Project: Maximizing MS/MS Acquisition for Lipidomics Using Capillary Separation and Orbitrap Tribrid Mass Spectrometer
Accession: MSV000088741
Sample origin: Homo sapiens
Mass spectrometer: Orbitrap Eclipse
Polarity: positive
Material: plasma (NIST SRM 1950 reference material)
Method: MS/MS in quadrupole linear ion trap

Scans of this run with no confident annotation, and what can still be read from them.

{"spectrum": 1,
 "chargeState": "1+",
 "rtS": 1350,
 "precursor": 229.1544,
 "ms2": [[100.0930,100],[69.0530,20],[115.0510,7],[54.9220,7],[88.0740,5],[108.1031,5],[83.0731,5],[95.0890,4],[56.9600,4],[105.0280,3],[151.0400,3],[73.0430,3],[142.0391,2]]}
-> Tentative composition C11H21N2O3+. This scan alone may not settle the call. Some main peaks are unassigned, so the spectrum may be mixed.

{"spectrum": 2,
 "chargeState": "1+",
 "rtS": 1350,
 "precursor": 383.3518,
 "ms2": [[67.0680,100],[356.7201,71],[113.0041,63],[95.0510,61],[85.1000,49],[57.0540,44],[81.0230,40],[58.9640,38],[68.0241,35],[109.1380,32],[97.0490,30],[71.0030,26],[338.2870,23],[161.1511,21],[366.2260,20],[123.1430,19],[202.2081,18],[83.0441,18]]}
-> Composition C24H47O3+; not identified further. This scan alone may not settle the call. Some main peaks are unassigned, so the spectrum may be mixed.

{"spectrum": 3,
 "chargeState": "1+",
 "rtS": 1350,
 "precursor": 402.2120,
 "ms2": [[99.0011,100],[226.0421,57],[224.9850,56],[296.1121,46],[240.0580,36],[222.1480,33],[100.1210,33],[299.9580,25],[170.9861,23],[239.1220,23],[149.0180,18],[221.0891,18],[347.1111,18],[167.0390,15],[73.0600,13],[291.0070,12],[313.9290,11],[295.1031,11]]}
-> Likely siloxane background ion. This scan alone may not settle the call.

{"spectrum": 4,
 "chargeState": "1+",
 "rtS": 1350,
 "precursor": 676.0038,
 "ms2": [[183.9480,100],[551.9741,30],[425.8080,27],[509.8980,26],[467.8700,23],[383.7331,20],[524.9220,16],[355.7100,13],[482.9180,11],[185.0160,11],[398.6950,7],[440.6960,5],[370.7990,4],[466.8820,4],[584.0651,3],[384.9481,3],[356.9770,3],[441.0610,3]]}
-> Likely inorganic or metal-containing ion.

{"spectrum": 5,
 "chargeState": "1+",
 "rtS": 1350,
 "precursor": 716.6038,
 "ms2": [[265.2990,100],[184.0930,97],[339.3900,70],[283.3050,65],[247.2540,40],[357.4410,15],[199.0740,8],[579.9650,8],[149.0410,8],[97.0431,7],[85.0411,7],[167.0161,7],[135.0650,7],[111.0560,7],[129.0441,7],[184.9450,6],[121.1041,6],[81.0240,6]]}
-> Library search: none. Formula: undetermined.

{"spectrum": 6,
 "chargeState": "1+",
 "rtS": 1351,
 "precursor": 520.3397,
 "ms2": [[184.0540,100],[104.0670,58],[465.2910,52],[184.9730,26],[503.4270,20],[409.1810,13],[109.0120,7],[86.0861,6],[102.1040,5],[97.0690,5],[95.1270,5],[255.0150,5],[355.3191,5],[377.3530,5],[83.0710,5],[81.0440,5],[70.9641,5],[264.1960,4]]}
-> Tentative composition C26H51NO7P+. This scan alone may not settle the call.

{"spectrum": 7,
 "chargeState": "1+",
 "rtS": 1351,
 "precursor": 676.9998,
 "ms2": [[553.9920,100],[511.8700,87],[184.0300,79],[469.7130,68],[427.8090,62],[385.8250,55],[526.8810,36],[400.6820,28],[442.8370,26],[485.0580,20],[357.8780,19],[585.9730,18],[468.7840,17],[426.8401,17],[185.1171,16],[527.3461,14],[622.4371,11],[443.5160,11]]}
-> Likely inorganic or metal-containing ion.

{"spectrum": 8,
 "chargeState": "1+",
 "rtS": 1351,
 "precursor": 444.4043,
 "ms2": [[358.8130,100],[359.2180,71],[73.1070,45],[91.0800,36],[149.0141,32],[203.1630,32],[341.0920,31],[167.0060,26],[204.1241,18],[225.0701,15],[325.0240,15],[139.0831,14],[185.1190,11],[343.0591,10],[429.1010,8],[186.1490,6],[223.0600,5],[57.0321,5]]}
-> Tentative composition C26H54NO4+. Some main peaks are unassigned, so the spectrum may be mixed.

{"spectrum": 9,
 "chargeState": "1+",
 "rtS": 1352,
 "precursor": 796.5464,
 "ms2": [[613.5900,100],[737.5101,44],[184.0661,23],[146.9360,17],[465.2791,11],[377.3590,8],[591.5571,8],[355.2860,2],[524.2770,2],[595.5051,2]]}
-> Composition C42H80NNaO9P+; not identified further. This scan alone may not settle the call.

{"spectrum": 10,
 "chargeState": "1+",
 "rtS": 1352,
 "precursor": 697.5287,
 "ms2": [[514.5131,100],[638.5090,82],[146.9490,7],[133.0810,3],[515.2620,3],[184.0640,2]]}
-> Composition C37H75N2NaO6P+; not identified further. Another ion of the same compound would help confirm this.

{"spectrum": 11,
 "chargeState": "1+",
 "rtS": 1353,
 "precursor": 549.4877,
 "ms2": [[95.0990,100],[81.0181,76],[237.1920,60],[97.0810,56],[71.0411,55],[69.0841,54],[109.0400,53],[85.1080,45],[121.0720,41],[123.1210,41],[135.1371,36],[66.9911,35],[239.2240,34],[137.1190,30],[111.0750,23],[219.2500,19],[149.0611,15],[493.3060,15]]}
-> Composition C35H65O4+; not identified further. This scan alone may not settle the call.

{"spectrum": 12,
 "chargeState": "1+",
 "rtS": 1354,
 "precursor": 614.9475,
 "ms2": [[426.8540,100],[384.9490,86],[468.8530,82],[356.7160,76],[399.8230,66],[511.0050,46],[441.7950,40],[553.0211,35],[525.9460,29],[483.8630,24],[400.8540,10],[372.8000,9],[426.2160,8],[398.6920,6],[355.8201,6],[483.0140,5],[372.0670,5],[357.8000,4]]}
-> Likely inorganic or metal-containing ion.

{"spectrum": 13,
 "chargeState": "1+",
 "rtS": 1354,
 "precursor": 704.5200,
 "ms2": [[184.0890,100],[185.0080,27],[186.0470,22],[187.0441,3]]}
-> A weak lead: PC 30:1, C38H74NO8P, [M+H]+. This scan alone may not settle the call.

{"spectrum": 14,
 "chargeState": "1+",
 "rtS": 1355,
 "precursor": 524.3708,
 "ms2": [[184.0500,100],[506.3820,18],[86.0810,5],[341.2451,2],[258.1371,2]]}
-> Composition C26H55NO7P+; not identified further. This scan alone may not settle the call.

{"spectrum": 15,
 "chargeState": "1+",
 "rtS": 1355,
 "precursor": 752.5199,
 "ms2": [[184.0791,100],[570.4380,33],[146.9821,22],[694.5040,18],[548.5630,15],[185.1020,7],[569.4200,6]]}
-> Composition C40H76NNaO8P+; not identified further. This scan alone may not settle the call.

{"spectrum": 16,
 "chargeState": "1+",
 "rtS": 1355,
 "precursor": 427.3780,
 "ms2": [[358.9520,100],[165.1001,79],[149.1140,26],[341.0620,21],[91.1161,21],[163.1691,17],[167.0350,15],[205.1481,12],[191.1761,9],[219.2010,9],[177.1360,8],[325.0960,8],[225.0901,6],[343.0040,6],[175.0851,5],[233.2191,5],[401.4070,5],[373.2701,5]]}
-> Composition C26H51O4+; not identified further. This scan alone may not settle the call. Some main peaks are unassigned, so the spectrum may be mixed.

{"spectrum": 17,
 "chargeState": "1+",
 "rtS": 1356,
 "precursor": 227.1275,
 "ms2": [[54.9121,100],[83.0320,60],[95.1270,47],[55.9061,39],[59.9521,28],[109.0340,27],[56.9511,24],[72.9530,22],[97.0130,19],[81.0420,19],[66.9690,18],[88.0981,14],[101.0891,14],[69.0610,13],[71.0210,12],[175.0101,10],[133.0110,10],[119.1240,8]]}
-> Composition C12H19O4+; not identified further. This scan alone may not settle the call. Some main peaks are unassigned, so the spectrum may be mixed.

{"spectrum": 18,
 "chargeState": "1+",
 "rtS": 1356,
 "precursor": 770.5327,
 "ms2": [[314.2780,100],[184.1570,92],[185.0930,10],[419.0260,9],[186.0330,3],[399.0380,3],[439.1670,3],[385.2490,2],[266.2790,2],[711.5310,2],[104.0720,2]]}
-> Tentative composition C40H78NNaO9P+. Another ion of the same compound would help confirm this. Some main peaks are unassigned, so the spectrum may be mixed.

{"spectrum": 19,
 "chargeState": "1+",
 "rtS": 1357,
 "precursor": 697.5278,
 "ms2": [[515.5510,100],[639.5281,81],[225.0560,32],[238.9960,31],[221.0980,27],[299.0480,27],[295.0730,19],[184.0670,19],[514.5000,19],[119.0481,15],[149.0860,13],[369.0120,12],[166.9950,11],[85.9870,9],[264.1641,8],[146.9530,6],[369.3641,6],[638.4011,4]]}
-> Tentative composition C37H75N2NaO6P+. This scan alone may not settle the call.

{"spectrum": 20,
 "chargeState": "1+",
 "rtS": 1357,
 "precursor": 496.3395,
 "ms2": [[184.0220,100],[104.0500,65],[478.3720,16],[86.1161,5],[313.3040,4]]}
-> Composition C24H51NO7P+; not identified further. This scan alone may not settle the call. Some main peaks are unassigned, so the spectrum may be mixed.

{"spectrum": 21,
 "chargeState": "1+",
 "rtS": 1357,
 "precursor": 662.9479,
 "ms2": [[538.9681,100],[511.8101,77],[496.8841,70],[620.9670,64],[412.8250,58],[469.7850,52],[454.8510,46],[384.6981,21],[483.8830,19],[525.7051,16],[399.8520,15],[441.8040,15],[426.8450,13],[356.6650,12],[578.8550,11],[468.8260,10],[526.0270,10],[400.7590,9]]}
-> Likely inorganic or metal-containing ion.

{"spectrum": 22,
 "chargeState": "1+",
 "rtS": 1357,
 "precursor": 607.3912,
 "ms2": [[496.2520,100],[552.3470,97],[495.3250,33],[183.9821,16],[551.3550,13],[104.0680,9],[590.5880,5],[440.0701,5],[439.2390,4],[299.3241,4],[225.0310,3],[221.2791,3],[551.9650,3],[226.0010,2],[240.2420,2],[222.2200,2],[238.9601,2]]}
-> Tentative composition C38H56O4P+. This scan alone may not settle the call.

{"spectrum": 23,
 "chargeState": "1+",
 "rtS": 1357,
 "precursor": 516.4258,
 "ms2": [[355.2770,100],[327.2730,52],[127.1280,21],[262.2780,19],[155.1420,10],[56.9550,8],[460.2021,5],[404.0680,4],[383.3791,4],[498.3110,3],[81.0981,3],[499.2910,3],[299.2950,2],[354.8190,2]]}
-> Tentative composition C29H58NO6+. Some main peaks are unassigned, so the spectrum may be mixed.

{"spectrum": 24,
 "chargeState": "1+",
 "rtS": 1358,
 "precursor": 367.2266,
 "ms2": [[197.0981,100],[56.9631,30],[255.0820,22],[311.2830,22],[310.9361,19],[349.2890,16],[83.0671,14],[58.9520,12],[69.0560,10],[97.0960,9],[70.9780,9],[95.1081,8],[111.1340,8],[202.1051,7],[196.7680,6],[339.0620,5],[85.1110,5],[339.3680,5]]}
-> Tentative composition C24H31O3+.

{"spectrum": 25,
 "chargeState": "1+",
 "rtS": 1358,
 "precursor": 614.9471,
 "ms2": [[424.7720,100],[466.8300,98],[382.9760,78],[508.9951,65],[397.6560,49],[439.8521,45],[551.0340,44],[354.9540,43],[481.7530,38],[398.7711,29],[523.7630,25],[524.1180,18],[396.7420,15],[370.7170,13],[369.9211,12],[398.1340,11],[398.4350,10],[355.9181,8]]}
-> Likely inorganic or metal-containing ion.
